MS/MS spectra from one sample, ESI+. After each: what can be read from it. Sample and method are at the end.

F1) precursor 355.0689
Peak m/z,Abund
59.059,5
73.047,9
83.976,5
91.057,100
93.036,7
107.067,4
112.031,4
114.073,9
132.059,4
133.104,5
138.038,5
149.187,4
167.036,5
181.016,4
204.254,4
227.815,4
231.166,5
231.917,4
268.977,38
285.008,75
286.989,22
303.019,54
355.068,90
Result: Reads as siloxane background ion. A better scan would help confirm this. Confidence 0.93. Observed at 0.1 min.

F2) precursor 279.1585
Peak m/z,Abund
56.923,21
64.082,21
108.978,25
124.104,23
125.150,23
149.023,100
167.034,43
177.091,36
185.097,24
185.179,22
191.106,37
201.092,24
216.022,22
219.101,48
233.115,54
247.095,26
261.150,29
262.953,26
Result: Composition C16H23O4+; not identified further. Observed at 0.2 min.

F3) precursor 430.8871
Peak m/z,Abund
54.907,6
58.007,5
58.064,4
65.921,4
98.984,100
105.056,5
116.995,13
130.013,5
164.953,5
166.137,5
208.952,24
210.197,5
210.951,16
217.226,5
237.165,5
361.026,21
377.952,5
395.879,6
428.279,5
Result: Reads as inorganic or metal-containing ion. Confidence 0.80. Observed at 0.4 min.

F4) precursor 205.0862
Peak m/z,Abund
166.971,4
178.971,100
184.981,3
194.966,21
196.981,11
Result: Ion formula probably C12H13O3+. A better scan would help confirm this. Some main peaks are unassigned, so the spectrum may be mixed. Observed at 0.6 min.

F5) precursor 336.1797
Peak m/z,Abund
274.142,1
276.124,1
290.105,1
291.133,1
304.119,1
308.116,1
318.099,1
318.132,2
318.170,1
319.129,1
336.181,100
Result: Ion formula probably C18H26NO5+. Observed at 0.7 min.

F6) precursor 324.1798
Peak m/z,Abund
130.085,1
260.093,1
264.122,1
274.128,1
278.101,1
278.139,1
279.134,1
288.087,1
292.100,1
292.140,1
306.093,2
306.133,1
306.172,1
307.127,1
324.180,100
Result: Ion formula probably C17H26NO5+. A better scan would help confirm this. Observed at 0.7 min.

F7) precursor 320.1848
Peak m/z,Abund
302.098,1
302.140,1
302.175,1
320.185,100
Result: Ion formula probably C18H26NO4+. Observed at 0.7 min.

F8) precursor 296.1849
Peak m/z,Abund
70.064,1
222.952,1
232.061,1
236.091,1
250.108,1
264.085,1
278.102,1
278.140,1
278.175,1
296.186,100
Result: Ion formula probably C16H26NO4+. This ion alone may not settle the call. Observed at 0.7 min.

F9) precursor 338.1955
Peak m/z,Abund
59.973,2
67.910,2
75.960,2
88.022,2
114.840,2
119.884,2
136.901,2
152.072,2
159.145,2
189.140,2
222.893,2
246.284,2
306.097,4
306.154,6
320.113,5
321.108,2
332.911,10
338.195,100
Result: Ion formula probably C18H28NO5+. This ion alone may not settle the call. Observed at 0.7 min.

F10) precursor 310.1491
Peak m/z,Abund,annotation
83.886,9,
114.125,9,
116.070,44,C5H10NO2+
125.874,11,
127.978,8,
130.086,14,C6H12NO2+
149.990,8,
208.252,9,
210.077,8,
213.917,8,
219.979,10,
224.005,9,
224.091,15,C11H14NO4+ (loss of CH10O4)
228.085,8,C10H14NO5+ (loss of C2H10O3)
242.103,28,
260.112,39,C11H18NO6+ (loss of CH6O2)
269.062,8,
274.128,19,C12H20NO6+ (loss of 2 H2O)
278.122,100,C11H20NO7+ (loss of CH4O)
292.082,17,
292.140,94,
293.115,16,
Result: Ion formula probably C12H24NO8+. This ion alone may not settle the call. Confidence 0.81. Observed at 0.9 min.

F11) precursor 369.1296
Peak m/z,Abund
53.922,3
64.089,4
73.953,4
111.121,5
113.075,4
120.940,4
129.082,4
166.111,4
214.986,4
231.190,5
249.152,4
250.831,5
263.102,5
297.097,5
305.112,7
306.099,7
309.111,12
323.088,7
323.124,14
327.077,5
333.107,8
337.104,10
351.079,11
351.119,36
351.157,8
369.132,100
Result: Precursor loses H2O to 351.119, CH4O to 337.104, CH2O2 to 323.124, C2H6O to 323.088. No formula scored well. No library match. Observed at 0.9 min.

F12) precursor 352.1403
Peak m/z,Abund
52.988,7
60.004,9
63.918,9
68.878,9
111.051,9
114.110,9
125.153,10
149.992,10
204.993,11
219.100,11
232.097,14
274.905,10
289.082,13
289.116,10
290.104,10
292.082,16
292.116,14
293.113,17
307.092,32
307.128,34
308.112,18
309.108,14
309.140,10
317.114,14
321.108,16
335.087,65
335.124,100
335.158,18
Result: Reads as metal adduct ion. Confidence 0.56. Observed at 0.9 min.

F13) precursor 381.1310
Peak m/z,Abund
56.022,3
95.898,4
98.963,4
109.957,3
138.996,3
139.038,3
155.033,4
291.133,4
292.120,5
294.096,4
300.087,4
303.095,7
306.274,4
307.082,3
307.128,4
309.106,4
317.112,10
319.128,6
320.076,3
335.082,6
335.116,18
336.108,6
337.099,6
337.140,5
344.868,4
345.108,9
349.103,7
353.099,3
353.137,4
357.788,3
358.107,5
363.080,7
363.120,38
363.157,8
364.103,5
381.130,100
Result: Ion formula probably C20H22NaO6+. A better scan would help confirm this. Observed at 0.9 min.

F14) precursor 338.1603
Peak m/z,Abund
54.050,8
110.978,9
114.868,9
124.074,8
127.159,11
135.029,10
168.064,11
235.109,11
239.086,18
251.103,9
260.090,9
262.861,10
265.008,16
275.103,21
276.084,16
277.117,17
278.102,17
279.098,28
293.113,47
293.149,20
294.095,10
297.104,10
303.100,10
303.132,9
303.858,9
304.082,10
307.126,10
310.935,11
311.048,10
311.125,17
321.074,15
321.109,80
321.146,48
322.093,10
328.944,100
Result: Reads as metal adduct ion. A better scan would help confirm this. Confidence 0.72. Observed at 0.9 min.

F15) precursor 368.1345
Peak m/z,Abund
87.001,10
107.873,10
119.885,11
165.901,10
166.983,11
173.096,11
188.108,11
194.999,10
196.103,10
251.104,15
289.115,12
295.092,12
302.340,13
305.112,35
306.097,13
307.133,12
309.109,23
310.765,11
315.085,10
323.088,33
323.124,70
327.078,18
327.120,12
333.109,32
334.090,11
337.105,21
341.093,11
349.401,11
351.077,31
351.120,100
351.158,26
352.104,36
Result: Reads as metal adduct ion. Confidence 0.54. Observed at 1.0 min.

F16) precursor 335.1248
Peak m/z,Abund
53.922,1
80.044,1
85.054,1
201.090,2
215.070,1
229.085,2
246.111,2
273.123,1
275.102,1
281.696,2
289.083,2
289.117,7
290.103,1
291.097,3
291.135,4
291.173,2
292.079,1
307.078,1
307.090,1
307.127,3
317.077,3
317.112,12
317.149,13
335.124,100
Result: Precursor loses CO2 to 291.135, CH3NO to 290.103, C2H6O to 289.083. No formula scored well. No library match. Observed at 1.0 min.

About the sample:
Source given for the study: environmental samples
MS platform: Q Exactive
Setting: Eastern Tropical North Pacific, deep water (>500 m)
Material: deep seawater dissolved organic matter
Dataset: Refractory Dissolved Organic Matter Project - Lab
Keywords: dissolved organic matter
